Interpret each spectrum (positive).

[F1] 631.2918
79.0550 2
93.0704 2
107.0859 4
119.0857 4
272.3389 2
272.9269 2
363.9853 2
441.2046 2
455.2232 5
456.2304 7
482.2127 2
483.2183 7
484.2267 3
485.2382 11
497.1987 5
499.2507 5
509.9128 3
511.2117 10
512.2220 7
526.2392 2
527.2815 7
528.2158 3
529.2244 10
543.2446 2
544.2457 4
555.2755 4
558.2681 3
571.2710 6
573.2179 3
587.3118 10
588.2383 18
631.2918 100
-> Mass differences fit C2H4O2 to 571.2710, C5H8O4 to 499.2507. Low-mass fragments fit 119.0857 C9H11+, 107.0859 C8H11+, 93.0704 C7H9+. It comes off at 11.6 min.

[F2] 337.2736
55.0549 46 C4H7+
57.0342 36 C3H5O+
57.0706 6 C4H9+
67.0548 86 C5H7+
69.0705 70 C5H9+
71.0497 4 C4H7O+
79.0549 22 C6H7+
81.0704 100 C6H9+
83.0861 40 C6H11+
91.0545 15 C7H7+
93.0704 28 C7H9+
95.0860 84 C7H11+
97.0652 7 C6H9O+
97.1016 22 C7H13+
105.0702 12 C8H9+
107.0860 18 C8H11+
109.1015 36 C8H13+
111.0810 4 C7H11O+
119.0857 10 C9H11+
121.1012 14 C9H13+
123.1168 16 C9H15+
133.1014 11 C10H13+
135.1167 6 C10H15+
137.1326 6 C10H17+
147.1167 10 C11H15+ (loss of C10H22O3)
161.1326 6 C12H17+ (loss of C9H20O3)
263.2368 5
337.2736 46 precursor
-> Tentatively the lipid MG 18:2 (C21H38O4, [M+H-H2O]+). Confidence 0.62. It comes off at 11.8 min.

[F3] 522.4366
55.0551 11 C4H7+
73.0654 100 C4H9O+
74.0971 42 C4H12N+
174.1967 6
311.0249 5
338.8687 6
-> Best ion formula, uncertain: C28H60NO7+. This ion alone may not settle the call. Confidence 0.80. It comes off at 10.8 min.

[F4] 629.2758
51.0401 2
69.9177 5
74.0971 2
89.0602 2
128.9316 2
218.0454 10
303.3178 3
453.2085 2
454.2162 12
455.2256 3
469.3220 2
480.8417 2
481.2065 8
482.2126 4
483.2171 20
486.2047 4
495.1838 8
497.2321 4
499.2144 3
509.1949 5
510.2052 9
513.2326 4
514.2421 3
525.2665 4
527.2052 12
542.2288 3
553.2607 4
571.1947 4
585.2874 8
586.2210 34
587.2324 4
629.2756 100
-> Mass differences fit CO2 to 585.2874. Low-mass fragments fit 89.0602 C4H9O2+, 74.0971 C4H12N+. It comes off at 11.6 min.

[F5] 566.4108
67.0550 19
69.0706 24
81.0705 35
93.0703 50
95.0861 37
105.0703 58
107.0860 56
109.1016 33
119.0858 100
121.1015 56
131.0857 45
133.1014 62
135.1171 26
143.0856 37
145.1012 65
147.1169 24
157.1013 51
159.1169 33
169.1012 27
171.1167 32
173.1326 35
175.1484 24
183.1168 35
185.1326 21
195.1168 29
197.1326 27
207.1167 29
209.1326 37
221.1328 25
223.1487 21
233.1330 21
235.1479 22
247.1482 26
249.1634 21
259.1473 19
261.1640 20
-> Low-mass fragments fit 173.1326 C13H17+, 159.1169 C12H15+, 157.1013 C12H13+, 147.1169 C11H15+, 145.1012 C11H13+, 143.0856 C11H11+, 135.1171 C10H15+, 133.1014 C10H13+, 131.0857 C10H11+, 121.1015 C9H13+, 119.0858 C9H11+, 109.1016 C8H13+, 107.0860 C8H11+, 105.0703 C8H9+, 95.0861 C7H11+, 93.0703 C7H9+, 81.0705 C6H9+, 69.0706 C5H9+. It comes off at 11.4 min.

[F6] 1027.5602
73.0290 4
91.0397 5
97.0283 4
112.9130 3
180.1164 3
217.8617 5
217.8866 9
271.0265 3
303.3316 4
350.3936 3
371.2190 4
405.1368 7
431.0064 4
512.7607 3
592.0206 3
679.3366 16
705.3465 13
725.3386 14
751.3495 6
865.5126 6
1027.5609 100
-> Low-mass fragments fit 97.0283 C5H5O2+, 91.0397 C3H7O3+, 73.0290 C3H5O2+. It comes off at 10.6 min.

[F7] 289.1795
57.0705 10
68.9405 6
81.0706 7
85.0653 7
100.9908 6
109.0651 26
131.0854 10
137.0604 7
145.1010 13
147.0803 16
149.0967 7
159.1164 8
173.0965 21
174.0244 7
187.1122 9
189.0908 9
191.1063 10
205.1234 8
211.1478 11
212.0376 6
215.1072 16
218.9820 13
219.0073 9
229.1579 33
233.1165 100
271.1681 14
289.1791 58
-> Ion formula C18H25O3+; adduct and structure open. It comes off at 11.2 min.

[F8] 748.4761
57.0705 12 C4H9+
67.0550 5 C5H7+
69.0704 5 C5H9+
71.0862 9 C5H11+
81.0704 12 C6H9+
83.0860 5 C6H11+
85.1018 6 C6H13+
95.0861 11 C7H11+
109.1015 7 C8H13+
111.0444 16 C6H7O2+
121.1018 5 C9H13+
135.1168 5 C10H15+
137.0598 94 C8H9O2+
147.1167 6 C11H15+
149.0962 4 C10H13O+
161.0963 7 C11H13O+
163.1116 5 C11H15O+
175.1117 5 C12H15O+
179.1069 4 C11H15O2+
203.1798 12 C15H23+
213.1644 5 C16H21+
221.1897 5 C15H25O+
231.1745 20 C16H23O+
249.1851 17 C16H25O2+
277.1798 100 C17H25O3+
295.1909 11 C17H27O4+
313.2740 20 C19H37O3+
320.2223 9 C19H30NO3+
351.2175 10 C20H31O5+
589.4457 39
-> Best ion formula, uncertain: C38H71NO11P+. Confidence 0.52. It comes off at 10.7 min.

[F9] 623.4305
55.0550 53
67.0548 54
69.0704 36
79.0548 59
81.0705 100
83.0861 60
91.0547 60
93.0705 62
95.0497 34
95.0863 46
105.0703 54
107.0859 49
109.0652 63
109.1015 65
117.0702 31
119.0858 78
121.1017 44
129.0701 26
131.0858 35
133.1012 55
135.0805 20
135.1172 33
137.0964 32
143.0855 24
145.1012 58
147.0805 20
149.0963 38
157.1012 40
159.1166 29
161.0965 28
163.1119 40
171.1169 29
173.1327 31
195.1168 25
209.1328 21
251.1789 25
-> Tentative formulas, best first: C39H59O6+ (91% of fragment height). If right, neutral C39H58O6, [M+H]+. If C39H59O6+: fragments: 209.1328 C16H17+, 195.1168 C15H15+, 173.1327 C13H17+, 171.1169 C13H15+, 163.1119 C11H15O+, 161.0965 C11H13O+, 159.1166 C12H15+, 157.1012 C12H13+, 149.0963 C10H13O+, 147.0805 C10H11O+, 145.1012 C11H13+, 143.0855 C11H11+, 137.0964 C9H13O+, 135.1172 C10H15+, 135.0805 C9H11O+, 133.1012 C10H13+, 131.0858 C10H11+, 129.0701 C10H9+, 121.1017 C9H13+, 119.0858 C9H11+, 117.0702 C9H9+, 109.1015 C8H13+, 109.0652 C7H9O+, 107.0859 C8H11+, 105.0703 C8H9+, 95.0863 C7H11+, 95.0497 C6H7O+, 93.0705 C7H9+, 91.0547 C7H7+, 83.0861 C6H11+, 81.0705 C6H9+, 79.0548 C6H7+, 69.0704 C5H9+, 67.0548 C5H7+, 55.0550 C4H7+. It comes off at 10.8 min.

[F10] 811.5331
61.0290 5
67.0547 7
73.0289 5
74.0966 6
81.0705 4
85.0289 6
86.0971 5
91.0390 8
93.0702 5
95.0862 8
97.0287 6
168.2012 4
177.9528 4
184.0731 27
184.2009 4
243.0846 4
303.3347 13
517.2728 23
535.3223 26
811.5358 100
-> Low-mass fragments fit 97.0287 C5H5O2+, 95.0862 C7H11+, 93.0702 C7H9+, 91.0390 C3H7O3+, 86.0971 C5H12N+, 85.0289 C4H5O2+, 81.0705 C6H9+, 74.0966 C4H12N+, 73.0289 C3H5O2+, 67.0547 C5H7+, 61.0290 C2H5O2+. It comes off at 12.0 min.

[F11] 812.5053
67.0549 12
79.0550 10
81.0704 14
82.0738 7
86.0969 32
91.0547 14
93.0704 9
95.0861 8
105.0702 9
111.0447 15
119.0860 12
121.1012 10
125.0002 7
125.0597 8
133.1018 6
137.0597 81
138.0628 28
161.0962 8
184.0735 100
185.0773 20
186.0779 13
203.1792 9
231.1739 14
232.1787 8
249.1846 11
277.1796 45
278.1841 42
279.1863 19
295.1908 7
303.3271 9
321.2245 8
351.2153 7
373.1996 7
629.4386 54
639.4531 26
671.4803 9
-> Low-mass fragments fit 161.0962 C11H13O+, 133.1018 C10H13+, 125.0597 C7H9O2+, 121.1012 C9H13+, 119.0860 C9H11+, 111.0447 C6H7O2+, 105.0702 C8H9+, 95.0861 C7H11+, 93.0704 C7H9+, 91.0547 C7H7+, 86.0969 C5H12N+, 81.0704 C6H9+, 67.0549 C5H7+. It comes off at 10.8 min.

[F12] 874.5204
86.0970 29 C5H12N+
146.9817 8 C2H5NaO4P+
184.0737 18
217.1340 4
217.1607 6
349.1982 4
691.4542 100 C34H69NaO10P+ (loss of C12H9NO)
815.4512 9 C43H69NaO11P+ (loss of C3H9N)
-> Best ion formula, uncertain: C46H78NNaO11P+. Class: Glycerophospholipids. Confidence 0.71. It comes off at 10.8 min.

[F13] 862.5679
67.0551 14 C5H7+
69.0706 9 C5H9+
71.0496 17 C4H7O+
74.0971 100
79.0550 16 C6H7+
81.0704 32 C6H9+
83.0861 13 C6H11+
86.0968 6
91.0546 14 C7H7+
93.0705 20 C7H9+
95.0858 15 C7H11+
105.0702 15 C8H9+
107.0859 9 C8H11+
109.0653 14 C7H9O+
113.0967 6 C7H13O+
117.0703 6 C9H9+
119.0859 16 C9H11+
121.1015 10 C9H13+
131.0858 11 C10H11+
133.1015 13 C10H13+
135.0803 5 C9H11O+
145.1016 12 C11H13+
147.1168 7 C11H15+
149.0964 9 C10H13O+
159.1169 6 C12H15+
163.1120 8 C11H15O+
171.1169 6 C13H15+
175.1119 8 C12H15O+
177.1275 5 C12H17O+
184.0736 10
269.2270 5 C20H29+
273.1851 10 C18H25O2+
335.2601 14 C21H35O3+
347.2207 6
361.2738 12 C23H37O3+
379.2463 7
-> Best ion formula, uncertain: C48H80NO12+. Confidence 0.55. It comes off at 11.1 min.

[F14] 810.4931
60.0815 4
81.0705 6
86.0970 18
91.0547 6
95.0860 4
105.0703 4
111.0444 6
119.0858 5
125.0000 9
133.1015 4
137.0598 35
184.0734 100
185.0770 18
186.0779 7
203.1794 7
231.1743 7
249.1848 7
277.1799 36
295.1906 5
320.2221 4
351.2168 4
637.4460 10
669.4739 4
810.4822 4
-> Low-mass fragments fit 111.0444 C6H7O2+, 91.0547 C7H7+, 86.0970 C5H12N+, 81.0705 C6H9+. It comes off at 10.8 min.

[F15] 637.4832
55.0550 30 C4H7+
67.0549 84 C5H7+
69.0706 32 C5H9+
79.0549 62 C6H7+
81.0704 100 C6H9+
91.0547 36 C7H7+
93.0704 72 C7H9+
95.0860 89 C7H11+
105.0704 45 C8H9+
107.0859 41 C8H11+
109.1016 53 C8H13+
117.0704 25 C9H9+
119.0858 51 C9H11+
121.1013 45 C9H13+
131.0857 59 C10H11+
133.1012 46 C10H13+
135.1172 39 C10H15+
145.1011 43 C11H13+
147.1168 42 C11H15+
149.1329 24 C11H17+
157.1015 23 C12H13+
159.1167 31 C12H15+
161.1326 29 C12H17+
171.1176 24 C13H15+
173.1324 44 C13H17+
175.1487 22 C13H19+
183.1172 20 C14H15+
185.1328 23 C14H17+
187.1483 28 C14H19+
197.1327 21 C15H17+
199.1487 23 C15H19+
201.1642 37 C15H21+
267.2103 33
285.2220 33 C20H29O+
335.2592 23 C21H35O3+
637.4827 49 precursor
-> Best ion formula, uncertain: C41H65O5+. It comes off at 11.5 min.

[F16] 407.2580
57.0706 16 C4H9+
81.0704 28 C6H9+
93.0702 40 C7H9+
95.0496 54 C6H7O+
95.0858 14 C7H11+
105.0703 49 C8H9+
107.0860 25 C8H11+
109.0651 16 C7H9O+
119.0858 34 C9H11+
121.0648 14 C8H9O+
121.1016 21 C9H13+
123.0805 17 C8H11O+
131.0856 29 C10H11+
133.1014 28 C10H13+
135.0805 15 C9H11O+
143.0857 31 C11H11+
145.1011 53 C11H13+
147.0804 20 C10H11O+
149.0961 14 C10H13O+
151.0752 38 C9H11O2+
157.1015 40 C12H13+
159.1163 31 C12H15+
161.0961 24 C11H13O+
165.0913 23 C10H13O2+
169.1006 17
171.1165 25 C13H15+
177.0905 13
181.1002 23
183.1171 21 C14H15+
187.1118 14 C13H15O+
189.1266 15
195.1166 16 C15H15+
199.1121 28 C14H15O+
203.1424 14
207.1383 13 C13H19O2+
407.2578 100 precursor
-> Best ion formula, uncertain: C27H35O3+. Confidence 0.84. It comes off at 11.2 min.

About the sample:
Organism: Alaria esculenta
Mass spectrometer: Q Exactive HF
Preparation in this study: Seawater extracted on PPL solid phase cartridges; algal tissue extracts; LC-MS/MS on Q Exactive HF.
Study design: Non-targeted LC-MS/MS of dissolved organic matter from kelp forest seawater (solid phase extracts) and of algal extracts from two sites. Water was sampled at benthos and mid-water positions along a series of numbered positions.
Material: algal tissue extract
Setting: kelp forest site 2
Data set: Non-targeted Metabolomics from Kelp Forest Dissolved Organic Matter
